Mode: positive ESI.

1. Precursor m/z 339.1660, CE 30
{"peaks": [[95.0610, 3], [107.0608, 5, "C6H7N2+"], [109.0764, 3], [119.0606, 12, "C7H7N2+"], [121.0762, 11, "C7H9N2+"], [122.0715, 5, "C6H8N3+"], [123.0552, 2], [134.0713, 15, "C7H8N3+"], [135.0553, 7, "C7H7N2O+"], [136.0869, 20, "C7H10N3+"], [145.0399, 3], [147.0553, 25, "C8H7N2O+ (loss of C7H16N2O4)"], [153.0659, 11, "C7H9N2O2+ (loss of C8H14N2O3)"], [162.0661, 2], [164.0819, 100, "C8H10N3O+ (loss of C7H13NO4)"], [180.0768, 4, "C8H10N3O2+ (loss of C7H13NO3)"], [182.0924, 6, "C8H12N3O2+ (loss of C7H11NO3)"], [191.0447, 6, "C9H7N2O3+ (loss of C6H16N2O2)"], [247.1552, 5], [293.1608, 26, "C14H21N4O3+ (loss of CH2O2)"], [295.1763, 31, "C14H23N4O3+ (loss of CO2)"], [339.1662, 29, "precursor"]]}
-> Ion C15H23N4O5+, likely [M+H]+ of C15H22N4O5; structure open. Estimated probability 0.89.

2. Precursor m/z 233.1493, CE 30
{"peaks": [[56.0504, 8, "C3H6N+ (loss of C7H15NO4)"], [58.0661, 3], [74.0609, 100, "C3H8NO+ (loss of C7H13NO3)"], [84.0451, 3], [86.0972, 25, "C5H12N+ (loss of C5H9NO4)"], [101.0716, 2], [132.1022, 24, "C6H14NO2+ (loss of C4H7NO2)"], [169.1345, 2], [187.1443, 13, "C9H19N2O2+ (loss of CH2O2)"], [215.1391, 5, "C10H19N2O3+ (loss of H2O)"], [233.1495, 14, "precursor"]]}
-> Ion C10H21N2O4+, likely [M+H]+ of C10H20N2O4; structure open. Estimated probability 0.99.
Ranked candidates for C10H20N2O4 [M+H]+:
- 30% Threonylleucine, CC(C)CC(NC(=O)C(N)C(C)O)C(=O)O
- 10% Thr-Ile, CCC(C)C(NC(=O)C(N)C(C)O)C(=O)O
- 60% none of these

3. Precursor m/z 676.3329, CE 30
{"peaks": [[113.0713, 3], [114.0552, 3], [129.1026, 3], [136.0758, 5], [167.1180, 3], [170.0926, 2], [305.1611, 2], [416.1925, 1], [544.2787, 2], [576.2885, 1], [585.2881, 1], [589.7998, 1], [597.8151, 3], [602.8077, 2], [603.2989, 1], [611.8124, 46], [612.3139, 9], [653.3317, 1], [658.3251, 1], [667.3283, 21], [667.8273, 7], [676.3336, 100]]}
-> Fragments with one fitting formula: 167.1180 C9H15N2O+, 136.0758 C8H10NO+, 129.1026 C6H13N2O+, 114.0552 C5H8NO2+, 113.0713 C5H9N2O+. Formula: undetermined. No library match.

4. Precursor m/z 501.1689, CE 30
{"peaks": [[83.0109, 1], [113.0213, 1], [137.0460, 6], [138.0552, 4, "C7H8NO2+"], [148.0374, 1], [208.0580, 3, "C8H11NNaO4+"], [226.0686, 12, "C8H13NNaO5+"], [244.0791, 4, "C8H15NNaO6+"], [251.0785, 1], [298.0899, 12, "C11H17NNaO7+"], [300.1087, 1], [351.1165, 1, "C14H20N2NaO7+ (loss of C5H10O5)"], [411.1391, 2, "C16H24N2NaO9+ (loss of C3H6O3)"], [429.1479, 19, "C16H26N2NaO10+ (loss of C3H4O2)"], [501.1693, 100, "precursor"]]}
-> [M+Na]+ of C19H30N2O12, probably (NAG)(anNAM)-None, CC(=O)NC1C(OC2C3COC(O3)C(NC(C)=O)C2OC(C)C(=O)O)OC(CO)C(O)C1O. Estimated probability 0.77.
Ranked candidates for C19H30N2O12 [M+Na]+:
- 77% (NAG)(anNAM)-None, CC(=O)NC1C(OC2C3COC(O3)C(NC(C)=O)C2OC(C)C(=O)O)OC(CO)C(O)C1O
- 23% none of these

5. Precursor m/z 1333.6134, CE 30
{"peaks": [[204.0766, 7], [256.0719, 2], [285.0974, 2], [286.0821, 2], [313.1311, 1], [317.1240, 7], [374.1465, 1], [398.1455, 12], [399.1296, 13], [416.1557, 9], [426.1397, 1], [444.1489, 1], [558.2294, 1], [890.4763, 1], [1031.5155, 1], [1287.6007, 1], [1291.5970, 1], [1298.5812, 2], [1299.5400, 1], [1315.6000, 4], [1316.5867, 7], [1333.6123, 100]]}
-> Neutral losses: H2O + NH3 to 1298.5812. Formula: undetermined. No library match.

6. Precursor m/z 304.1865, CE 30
{"peaks": [[56.0503, 2], [58.0659, 2], [69.0704, 1], [74.0608, 14, "C3H8NO+"], [84.0450, 3], [86.0971, 30, "C5H12N+"], [101.0714, 17, "C4H9N2O+"], [124.1122, 1], [126.1276, 1], [142.1227, 9, "C8H16NO+ (loss of C5H10N2O4)"], [143.1178, 5, "C7H15N2O+ (loss of C6H11NO4)"], [169.1338, 2], [187.1442, 100, "C9H19N2O2+ (loss of C4H7NO3)"], [203.1392, 2], [215.1391, 31, "C10H19N2O3+ (loss of C3H7NO2)"], [304.1879, 3, "precursor"]]}
-> Tentatively Thr-Ala-Ile, CCC(C)C(NC(=O)C(C)NC(=O)C(N)C(C)O)C(=O)O or a related isomer (C13H25N3O5, [M+H]+). Estimated probability 0.51.

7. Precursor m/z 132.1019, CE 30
{"peaks": [[69.0705, 4], [86.0968, 100, "C5H12N+ (loss of CH2O2)"], [132.1017, 3, "precursor"]]}
-> Tentatively Isoleucine, CCC(C)C(N)C(=O)O or a related isomer (C6H13NO2, [M+H]+). Likely class: Carboxylic acids and derivatives. Estimated probability 0.53.
Ranked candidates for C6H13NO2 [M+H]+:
- 53% Isoleucine, CCC(C)C(N)C(=O)O
- 9% Leucine, CC(C)CC(N)C(=O)O
- 3% Norleucine, CCCCC(N)C(=O)O
- 35% none of these

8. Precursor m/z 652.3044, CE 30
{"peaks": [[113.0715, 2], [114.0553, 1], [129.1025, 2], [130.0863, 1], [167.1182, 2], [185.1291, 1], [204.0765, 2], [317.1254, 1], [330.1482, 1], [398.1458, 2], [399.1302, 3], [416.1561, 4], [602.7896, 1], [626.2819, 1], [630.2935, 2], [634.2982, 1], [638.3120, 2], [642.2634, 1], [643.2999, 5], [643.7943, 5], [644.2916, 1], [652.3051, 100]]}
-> Fragments with one fitting formula: 167.1182 C9H15N2O+, 130.0863 C6H12NO2+, 129.1025 C6H13N2O+, 114.0553 C5H8NO2+, 113.0715 C5H9N2O+. Formula: undetermined. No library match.

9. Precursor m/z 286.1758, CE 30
{"peaks": [[70.0659, 100, "C4H8N+"], [72.0815, 10, "C4H10N+"], [169.1334, 52, "C9H17N2O+ (loss of C4H7NO3)"], [187.1077, 6, "C8H15N2O3+ (loss of C5H9NO)"], [189.1232, 7, "C8H17N2O3+ (loss of C5H7NO)"], [197.1283, 28, "C10H17N2O2+ (loss of C3H7NO2)"], [286.1759, 20, "precursor"]]}
-> Tentatively Pro-Val-Ala, CC(NC(=O)C(NC(=O)C1CCCN1)C(C)C)C(=O)O or a related isomer (C13H23N3O4, [M+H]+). Estimated probability 0.69.
Ranked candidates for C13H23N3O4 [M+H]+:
- 69% Pro-Val-Ala, CC(NC(=O)C(NC(=O)C1CCCN1)C(C)C)C(=O)O
- 31% none of these

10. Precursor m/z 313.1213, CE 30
{"peaks": [[56.0502, 5, "C3H6N+"], [70.0655, 3], [74.0242, 26, "C2H4NO2+"], [75.0269, 13], [84.0449, 6, "C4H6NO+"], [102.0550, 5, "C4H8NO2+"], [103.0541, 1], [120.0806, 100, "C8H10N+ (loss of C6H11NO4S)"], [130.0496, 33, "C5H8NO3+ (loss of C9H13NOS)"], [149.0264, 10, "C5H9O3S+ (loss of C9H12N2O)"], [158.0683, 1], [166.0527, 81], [203.1166, 1], [213.1222, 1], [214.0855, 9], [249.1226, 36], [295.1084, 1], [313.1203, 67, "precursor"]]}
-> Tentatively CS(=O)CCC(NC(=O)C(N)Cc1ccccc1)C(=O)O or a related isomer (C14H20N2O4S, [M+H]+). Estimated probability 0.52.
Ranked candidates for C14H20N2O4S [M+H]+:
- 52% CS(=O)CCC(NC(=O)C(N)Cc1ccccc1)C(=O)O
- 48% none of these

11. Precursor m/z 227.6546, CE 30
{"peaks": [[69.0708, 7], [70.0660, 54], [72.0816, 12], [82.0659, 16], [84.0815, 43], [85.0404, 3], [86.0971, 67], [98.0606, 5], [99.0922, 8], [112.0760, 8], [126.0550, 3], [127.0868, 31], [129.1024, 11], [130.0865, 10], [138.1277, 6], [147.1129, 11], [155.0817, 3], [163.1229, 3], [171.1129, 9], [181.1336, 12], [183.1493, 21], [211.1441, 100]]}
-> Formula: undetermined. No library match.

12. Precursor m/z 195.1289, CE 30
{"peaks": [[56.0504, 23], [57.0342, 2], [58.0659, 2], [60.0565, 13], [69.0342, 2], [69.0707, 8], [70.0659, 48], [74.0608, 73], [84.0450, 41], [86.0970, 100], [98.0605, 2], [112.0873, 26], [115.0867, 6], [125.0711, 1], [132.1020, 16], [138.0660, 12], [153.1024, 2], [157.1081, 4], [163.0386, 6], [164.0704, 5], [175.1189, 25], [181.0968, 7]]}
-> Formula: undetermined. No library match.

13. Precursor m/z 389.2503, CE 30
{"peaks": [[60.0565, 3], [70.0659, 16, "C4H8N+"], [74.0608, 16, "C3H8NO+"], [86.0970, 3, "C5H12N+"], [95.0609, 3, "C5H7N2+"], [100.0508, 3, "C3H6N3O+"], [112.0875, 4, "C5H10N3+"], [113.0713, 3, "C5H9N2O+"], [115.0869, 6, "C5H11N2O+"], [116.0712, 2, "C5H10NO2+"], [119.0816, 4, "C4H11N2O2+"], [158.0924, 4, "C6H12N3O2+"], [175.1188, 10, "C6H15N4O2+"], [197.1035, 2, "C8H13N4O2+ (loss of C8H20N2O3)"], [223.1200, 2], [232.1402, 9, "C8H18N5O3+ (loss of C8H15NO2)"], [241.1292, 11, "C10H17N4O3+ (loss of C6H16N2O2)"], [258.1559, 4, "C10H20N5O3+ (loss of C6H13NO2)"], [259.1407, 4, "C10H19N4O4+ (loss of C6H14N2O)"], [271.1768, 4, "C12H23N4O3+ (loss of C4H10N2O2)"], [276.1664, 56, "C10H22N5O4+ (loss of C6H11NO)"], [389.2502, 100, "precursor"]]}
-> Tentatively threonylisoleucylarginine, CCC(C)C(NC(=O)C(N)C(C)O)C(=O)NC(CCCN=C(N)N)C(=O)O or a related isomer (C16H32N6O5, [M+H]+). Estimated probability 0.51.

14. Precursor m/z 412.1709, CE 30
{"peaks": [[56.0503, 6, "C3H6N+"], [58.0659, 3], [74.0609, 36, "C3H8NO+"], [84.0451, 17, "C4H6NO+"], [101.0715, 20, "C4H9N2O+"], [102.0555, 18, "C4H8NO2+"], [136.0759, 20, "C8H10NO+"], [140.0707, 47, "C7H10NO2+"], [141.0657, 5, "C6H9N2O2+"], [158.0814, 6, "C7H12NO3+"], [159.0763, 7, "C6H11N2O3+"], [165.0550, 11, "C9H9O3+"], [168.0658, 24, "C8H10NO3+"], [170.0448, 4], [182.0813, 19, "C9H12NO3+"], [185.0922, 15, "C8H13N2O3+"], [203.1027, 84, "C8H15N2O4+"], [231.0977, 100, "C9H15N2O5+ (loss of C9H11NO3)"], [247.1080, 9, "C13H15N2O3+ (loss of C5H11NO5)"], [293.1131, 11, "C14H17N2O5+ (loss of C4H9NO3)"], [394.1606, 4, "C18H24N3O7+ (loss of H2O)"], [412.1713, 26, "precursor"]]}
-> Tentatively Thr-Glu-Tyr, CC(O)C(N)C(=O)NC(CCC(=O)O)C(=O)NC(Cc1ccc(O)cc1)C(=O)O or a related isomer (C18H25N3O8, [M+H]+). Estimated probability 0.52.
Ranked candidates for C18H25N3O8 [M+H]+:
- 40% Thr-Glu-Tyr, CC(O)C(N)C(=O)NC(CCC(=O)O)C(=O)NC(Cc1ccc(O)cc1)C(=O)O
- 4% Glu-Thr-Tyr, CC(O)C(NC(=O)C(N)CCC(=O)O)C(=O)NC(Cc1ccc(O)cc1)C(=O)O
- 56% none of these

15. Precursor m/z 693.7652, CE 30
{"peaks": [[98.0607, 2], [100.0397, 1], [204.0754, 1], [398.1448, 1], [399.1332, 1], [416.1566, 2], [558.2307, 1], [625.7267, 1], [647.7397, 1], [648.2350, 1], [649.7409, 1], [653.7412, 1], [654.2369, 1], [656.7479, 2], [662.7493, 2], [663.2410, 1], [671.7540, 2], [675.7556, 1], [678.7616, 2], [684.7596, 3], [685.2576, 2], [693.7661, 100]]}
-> Neutral losses: H2O to 675.7556. Fragments with one fitting formula: 100.0397 C4H6NO2+, 98.0607 C5H8NO+. Formula: undetermined. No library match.
